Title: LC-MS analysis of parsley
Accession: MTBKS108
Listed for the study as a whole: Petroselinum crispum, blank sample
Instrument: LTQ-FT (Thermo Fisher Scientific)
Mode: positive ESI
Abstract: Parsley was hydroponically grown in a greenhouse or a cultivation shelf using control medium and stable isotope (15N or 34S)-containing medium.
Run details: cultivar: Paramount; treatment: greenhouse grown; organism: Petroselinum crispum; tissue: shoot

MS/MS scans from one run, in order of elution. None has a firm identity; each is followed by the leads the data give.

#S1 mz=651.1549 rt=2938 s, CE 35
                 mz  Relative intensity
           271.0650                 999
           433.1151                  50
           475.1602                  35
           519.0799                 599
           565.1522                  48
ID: Best ion formula, uncertain: C29H31O17+. The call may need more than this one scan.
Peak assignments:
- 271.0650 C8H15O10+

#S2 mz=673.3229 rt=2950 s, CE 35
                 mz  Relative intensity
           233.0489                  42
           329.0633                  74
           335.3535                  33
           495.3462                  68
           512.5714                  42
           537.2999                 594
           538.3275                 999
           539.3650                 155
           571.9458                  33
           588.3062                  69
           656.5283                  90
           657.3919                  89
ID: Tentative formulas, best first: C38H49N4O3S2+ (78% of fragment height).

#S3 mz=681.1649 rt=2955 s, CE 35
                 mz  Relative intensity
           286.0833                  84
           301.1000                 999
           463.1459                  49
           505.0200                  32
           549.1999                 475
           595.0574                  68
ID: Likely formula C30H32O18 ([M+H]+, ion C30H33O18+). This scan alone may not settle the call.
Structure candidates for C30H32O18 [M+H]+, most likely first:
- Chrysoeriol 7-O-(6''-malonyl-apiosyl-glucoside), COc1cc(-c2cc(=O)c3c(O)cc(OC4OC(COC(=O)CC(=O)O)C(O)C(O)C4OC4OCC(O)(CO)C4O)cc3o2)ccc1O, p=10%
- none of these, p=90%
Peak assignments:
- 595.0574 C24H19O18+ (loss of C6H14)
- 463.1459 C19H27O13+
- 301.1000 C24H13+

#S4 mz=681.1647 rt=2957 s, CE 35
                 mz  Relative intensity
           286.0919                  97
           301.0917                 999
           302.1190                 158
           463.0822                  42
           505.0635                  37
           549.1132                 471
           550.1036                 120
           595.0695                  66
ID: Likely formula C30H32O18 ([M+H]+, ion C30H33O18+). This scan alone may not settle the call.
Structure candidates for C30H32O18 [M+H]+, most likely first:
- Chrysoeriol 7-O-(6''-malonyl-apiosyl-glucoside), COc1cc(-c2cc(=O)c3c(O)cc(OC4OC(COC(=O)CC(=O)O)C(O)C(O)C4OC4OCC(O)(CO)C4O)cc3o2)ccc1O, p=10%
- none of these, p=90%
Peak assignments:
- 301.0917 C13H17O8+

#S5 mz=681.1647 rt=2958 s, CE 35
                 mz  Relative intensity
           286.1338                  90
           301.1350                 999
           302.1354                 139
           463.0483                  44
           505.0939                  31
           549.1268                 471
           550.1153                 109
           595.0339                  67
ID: Best ion formula, uncertain: C30H33O18+. This scan alone may not settle the call. Some main peaks are unassigned, so the spectrum may be mixed.

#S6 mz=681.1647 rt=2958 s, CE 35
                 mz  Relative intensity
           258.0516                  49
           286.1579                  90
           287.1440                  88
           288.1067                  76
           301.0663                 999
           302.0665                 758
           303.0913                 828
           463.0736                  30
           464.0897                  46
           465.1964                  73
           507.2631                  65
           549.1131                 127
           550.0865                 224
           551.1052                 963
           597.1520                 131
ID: Best ion formula, uncertain: C30H33O18+.

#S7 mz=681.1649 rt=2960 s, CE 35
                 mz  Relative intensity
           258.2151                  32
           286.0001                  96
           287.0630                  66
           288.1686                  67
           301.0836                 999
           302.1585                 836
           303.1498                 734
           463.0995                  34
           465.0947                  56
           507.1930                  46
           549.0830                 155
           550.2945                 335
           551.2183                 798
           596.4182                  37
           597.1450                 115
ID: Best ion formula, uncertain: C30H33O18+. This scan alone may not settle the call. Some main peaks are unassigned, so the spectrum may be mixed.

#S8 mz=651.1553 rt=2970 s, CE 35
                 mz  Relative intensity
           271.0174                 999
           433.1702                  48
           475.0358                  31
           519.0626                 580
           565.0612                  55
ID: Tentative formulas, best first: C21H37N2O17P2+ (93% of fragment height).
